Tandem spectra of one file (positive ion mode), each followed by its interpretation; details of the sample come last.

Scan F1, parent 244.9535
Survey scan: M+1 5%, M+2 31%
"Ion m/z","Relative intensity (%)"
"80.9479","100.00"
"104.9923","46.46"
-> Likely inorganic or metal-containing ion. Confidence 0.80. Retention 20.0 min.

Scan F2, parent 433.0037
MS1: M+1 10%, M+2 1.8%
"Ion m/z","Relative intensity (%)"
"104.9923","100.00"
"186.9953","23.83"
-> Reads as salt cluster ion (C10H15O10Na6+). Confidence 0.87. Retention 20.0 min.

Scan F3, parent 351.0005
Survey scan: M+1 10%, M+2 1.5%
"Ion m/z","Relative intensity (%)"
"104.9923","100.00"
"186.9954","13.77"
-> Reads as salt cluster ion (C8H12O8Na5+). Confidence 0.93. Retention 20.0 min.

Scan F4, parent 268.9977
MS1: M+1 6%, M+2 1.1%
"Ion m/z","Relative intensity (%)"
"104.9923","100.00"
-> Reads as salt cluster ion (C6H9O6Na4+). A better scan would help confirm this. Confidence 0.95. Retention 20.1 min.

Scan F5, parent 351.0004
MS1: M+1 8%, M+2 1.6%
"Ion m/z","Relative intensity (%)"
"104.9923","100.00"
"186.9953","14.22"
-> Reads as salt cluster ion (C8H12O8Na5+). Confidence 0.91. Retention 20.1 min.

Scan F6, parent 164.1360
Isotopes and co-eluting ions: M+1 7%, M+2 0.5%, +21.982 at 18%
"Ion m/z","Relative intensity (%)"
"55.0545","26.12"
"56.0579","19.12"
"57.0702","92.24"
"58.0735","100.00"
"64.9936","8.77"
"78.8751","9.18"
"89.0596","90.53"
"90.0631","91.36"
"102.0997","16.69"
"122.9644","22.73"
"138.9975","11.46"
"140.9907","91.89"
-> No confident match or formula. Retention 20.2 min.

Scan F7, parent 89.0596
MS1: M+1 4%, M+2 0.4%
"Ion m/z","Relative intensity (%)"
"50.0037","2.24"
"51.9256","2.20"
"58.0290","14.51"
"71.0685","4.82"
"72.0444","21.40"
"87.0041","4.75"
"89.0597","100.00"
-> Fragments with one fitting formula: 58.0290 C2H4NO+. Retention 20.3 min.

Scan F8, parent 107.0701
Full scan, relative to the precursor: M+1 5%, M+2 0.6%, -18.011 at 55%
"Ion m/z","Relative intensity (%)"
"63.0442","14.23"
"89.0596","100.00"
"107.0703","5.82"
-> [M+H]+ of C4H10O3, probably Diethylene glycol, OCCOCCO. Likely class: Organooxygen compounds. Confidence 0.71. Retention 20.4 min.
Possible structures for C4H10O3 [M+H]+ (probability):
Diethylene glycol, OCCOCCO, p=71%
none of these, p=29%
Peaks:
63.0442 = C2H7O2+
89.0596 = C4H9O2+
107.0703 = C4H11O3+ (precursor)

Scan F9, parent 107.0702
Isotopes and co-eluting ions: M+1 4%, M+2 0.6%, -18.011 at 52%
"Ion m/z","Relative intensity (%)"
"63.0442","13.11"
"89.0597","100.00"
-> Composition C4H11O3+; not identified further. Confidence 1.00. Retention 20.5 min.
Possible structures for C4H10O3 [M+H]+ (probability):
Diethylene glycol, OCCOCCO, p=11%
1,2,4-Butanetriol, OCCC(O)CO, p=6%
none of these, p=83%
Peaks:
63.0442 = C2H7O2+
89.0597 = C4H9O2+

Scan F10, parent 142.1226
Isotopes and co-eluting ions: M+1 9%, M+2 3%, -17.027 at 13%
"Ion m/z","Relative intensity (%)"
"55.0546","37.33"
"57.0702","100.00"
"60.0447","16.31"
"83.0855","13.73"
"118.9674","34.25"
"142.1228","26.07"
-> Best ion formula, uncertain: C8H16NO+. Confidence 0.80. Retention 20.7 min.
Peaks:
55.0546 = C4H7+
57.0702 = C4H9+
60.0447 = C2H6NO+
83.0855 = C6H11+
142.1228 = C8H16NO+ (precursor)

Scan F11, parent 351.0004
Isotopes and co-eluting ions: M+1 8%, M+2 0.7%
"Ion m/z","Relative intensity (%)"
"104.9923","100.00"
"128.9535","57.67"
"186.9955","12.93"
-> Reads as salt cluster ion (C8H12O8Na5+). Confidence 0.79. Retention 20.7 min.

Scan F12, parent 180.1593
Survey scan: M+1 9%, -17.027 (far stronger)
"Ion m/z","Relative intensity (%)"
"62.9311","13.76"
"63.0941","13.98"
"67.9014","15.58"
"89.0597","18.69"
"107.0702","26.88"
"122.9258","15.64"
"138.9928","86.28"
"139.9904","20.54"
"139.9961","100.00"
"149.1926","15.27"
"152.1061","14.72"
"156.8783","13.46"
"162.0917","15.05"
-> Fragments with one fitting formula: 107.0702 C4H11O3+. Retention 20.8 min.

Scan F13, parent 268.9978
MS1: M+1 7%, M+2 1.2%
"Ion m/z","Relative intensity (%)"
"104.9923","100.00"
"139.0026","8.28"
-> Ranked ion formulas (unconfirmed): C6H10N2O6PS+ 0.19. Retention 20.8 min.

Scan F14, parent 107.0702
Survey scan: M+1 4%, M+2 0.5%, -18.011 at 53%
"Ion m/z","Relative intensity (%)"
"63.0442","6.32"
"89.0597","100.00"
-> [M+H]+ of C4H10O3, probably Diethylene glycol, OCCOCCO. Likely class: Organooxygen compounds. Confidence 0.70. Retention 20.8 min.
Possible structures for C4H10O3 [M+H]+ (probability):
Diethylene glycol, OCCOCCO, p=70%
none of these, p=30%
Peaks:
63.0442 = C2H7O2+
89.0597 = C4H9O2+

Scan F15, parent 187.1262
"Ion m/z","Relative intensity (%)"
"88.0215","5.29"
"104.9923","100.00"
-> Best ion formula, uncertain: C9H19N2S+. A better scan would help confirm this. Much of the strong signal is not assigned to this ion. The spectrum may be mixed. Retention 21.0 min.

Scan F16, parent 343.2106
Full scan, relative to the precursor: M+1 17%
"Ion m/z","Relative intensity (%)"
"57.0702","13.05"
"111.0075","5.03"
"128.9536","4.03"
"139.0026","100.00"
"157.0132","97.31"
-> Tentatively tributyl (Z)-prop-1-ene-1,2,3-tricarboxylate, CCCCOC(=O)C=C(CC(=O)OCCCC)C(=O)OCCCC or a related isomer (C18H30O6, [M+H]+). Likely class: Carboxylic acids and derivatives. Confidence 0.53. Retention 21.1 min.
Peaks:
57.0702 = C4H9+
111.0075 = C5H3O3+
157.0132 = C6H5O5+

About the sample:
Mass spectrometer: Thermo Exactive Plus Orbitrap
Run type: blank
Method: HILIC, positive mode
Study: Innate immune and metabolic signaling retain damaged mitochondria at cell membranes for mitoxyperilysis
